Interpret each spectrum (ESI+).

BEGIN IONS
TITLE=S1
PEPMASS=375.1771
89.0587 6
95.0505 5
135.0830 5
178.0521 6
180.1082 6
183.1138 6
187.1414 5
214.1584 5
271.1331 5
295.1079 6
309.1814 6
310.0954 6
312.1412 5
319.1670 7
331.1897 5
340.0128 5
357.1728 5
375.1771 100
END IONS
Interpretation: Tentative composition C19H28NaO6+. Retention 4.3 min.

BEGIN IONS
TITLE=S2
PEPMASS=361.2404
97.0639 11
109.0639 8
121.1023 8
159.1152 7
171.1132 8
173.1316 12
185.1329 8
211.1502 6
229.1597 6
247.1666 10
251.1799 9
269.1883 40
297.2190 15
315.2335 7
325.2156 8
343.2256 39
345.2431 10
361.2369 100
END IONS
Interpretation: Neutral losses: CH2O2 to 315.2335. By mass alone: 173.1316 C13H17+. No confident formula. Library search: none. Retention 4.4 min.

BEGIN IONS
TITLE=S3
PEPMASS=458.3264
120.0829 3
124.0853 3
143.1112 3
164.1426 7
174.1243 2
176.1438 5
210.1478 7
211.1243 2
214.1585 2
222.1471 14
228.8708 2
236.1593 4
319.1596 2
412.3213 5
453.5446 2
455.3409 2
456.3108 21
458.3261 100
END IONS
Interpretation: Tentative composition C28H44NO4+. Retention 4.4 min.

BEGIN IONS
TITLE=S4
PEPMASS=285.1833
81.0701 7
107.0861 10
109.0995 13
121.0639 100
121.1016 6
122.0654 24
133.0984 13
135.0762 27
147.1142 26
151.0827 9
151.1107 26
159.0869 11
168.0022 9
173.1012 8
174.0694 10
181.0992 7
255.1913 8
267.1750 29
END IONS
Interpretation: Ion formula C19H25O2+; adduct and structure open. A better scan would help confirm this. Retention 4.4 min.

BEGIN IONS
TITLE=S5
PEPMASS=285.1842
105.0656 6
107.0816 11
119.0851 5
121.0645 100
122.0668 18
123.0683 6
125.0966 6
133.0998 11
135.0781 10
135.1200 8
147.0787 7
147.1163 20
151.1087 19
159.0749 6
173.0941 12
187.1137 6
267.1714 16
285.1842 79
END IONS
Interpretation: Tentatively Androsta-1,4-Dien-3,17-Dione, CC12C=CC(=O)C=C1CCC1C2CCC2(C)C(=O)CCC12 (C19H24O2, [M+H]+). A better scan would help confirm this. Retention 4.4 min.
Peak formulas, by exact mass: 119.0851 = C9H11+ (C10H14O2 lost); 121.0645 = C8H9O+ (C11H16O lost); 133.0998 = C10H13+ (C9H12O2 lost); 147.1163 = C11H15+ (C8H10O2 lost); 285.1842 = C19H25O2+ precursor
Chance of each structure: Androsta-1,4-Dien-3,17-Dione, CC12C=CC(=O)C=C1CCC1C2CCC2(C)C(=O)CCC12 as [M+H]+, p=0.54; CC12C=CC(=O)C=C1CCC1C2CCC2(C)C(O)CCC12O as [M+H-H2O]+, p=0.08; CC12CCC3C(CCC4=CC(=O)C=CC43C)C1CC(=O)C2 as [M+H]+, p=0.05; not listed, p=0.33

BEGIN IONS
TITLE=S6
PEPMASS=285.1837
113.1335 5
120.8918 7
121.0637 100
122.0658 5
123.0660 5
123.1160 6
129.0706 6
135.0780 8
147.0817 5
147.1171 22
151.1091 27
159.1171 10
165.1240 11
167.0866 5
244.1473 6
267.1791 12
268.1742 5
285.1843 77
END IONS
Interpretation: Tentatively Androsta-1,4-Dien-3,17-Dione, CC12C=CC(=O)C=C1CCC1C2CCC2(C)C(=O)CCC12 (C19H24O2, [M+H]+). A better scan would help confirm this. Retention 4.4 min.
Peak formulas, by exact mass: 121.0637 = C8H9O+ (C11H16O lost); 123.1160 = C9H15+ (C10H10O2 lost); 147.1171 = C11H15+ (C8H10O2 lost); 159.1171 = C12H15+ (C7H10O2 lost); 285.1843 = C19H25O2+ precursor
Chance of each structure: Androsta-1,4-Dien-3,17-Dione, CC12C=CC(=O)C=C1CCC1C2CCC2(C)C(=O)CCC12 as [M+H]+, p=0.54; CC12C=CC(=O)C=C1CCC1C2CCC2(C)C(O)CCC12O as [M+H-H2O]+, p=0.08; CC12CCC3C(CCC4=CC(=O)C=CC43C)C1CC(=O)C2 as [M+H]+, p=0.05; not listed, p=0.33

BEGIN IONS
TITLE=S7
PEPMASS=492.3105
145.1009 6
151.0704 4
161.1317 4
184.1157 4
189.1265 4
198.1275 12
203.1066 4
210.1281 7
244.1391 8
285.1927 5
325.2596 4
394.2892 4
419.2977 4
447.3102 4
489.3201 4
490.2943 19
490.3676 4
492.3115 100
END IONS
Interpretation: By mass alone: 161.1317 C12H17+, 145.1009 C11H13+. No confident formula. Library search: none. Retention 4.4 min.

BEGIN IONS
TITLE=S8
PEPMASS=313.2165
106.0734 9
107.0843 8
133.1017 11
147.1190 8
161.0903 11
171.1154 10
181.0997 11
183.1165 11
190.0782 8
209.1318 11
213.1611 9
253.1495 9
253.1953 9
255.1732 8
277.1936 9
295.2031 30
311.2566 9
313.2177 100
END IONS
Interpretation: Neutral losses: 2 H2O to 277.1936, C2H4O2 to 253.1953. Formula candidates: C21H29O2+, score 0.91. Under C21H29O2+: main product ions: 295.2031 C21H27O+, 277.1936 C21H25+, 255.1732 C18H23O+, 253.1953 C19H25+, 209.1318 C16H17+, 183.1165 C14H15+, 181.0997 C14H13+, 171.1154 C13H15+, 107.0843 C8H11+. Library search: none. Retention 4.5 min.

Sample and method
Organism: Homo sapiens
Instrument: maXis impact HD
Study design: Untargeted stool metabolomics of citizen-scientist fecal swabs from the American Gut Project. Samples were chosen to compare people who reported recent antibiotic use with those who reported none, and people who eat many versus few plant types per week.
Material: stool (fecal swab)
Extract: 90% ethanol-water
Method: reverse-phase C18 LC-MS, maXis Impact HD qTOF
Dataset: American Gut Phase 1 - Metabolomics
Accession: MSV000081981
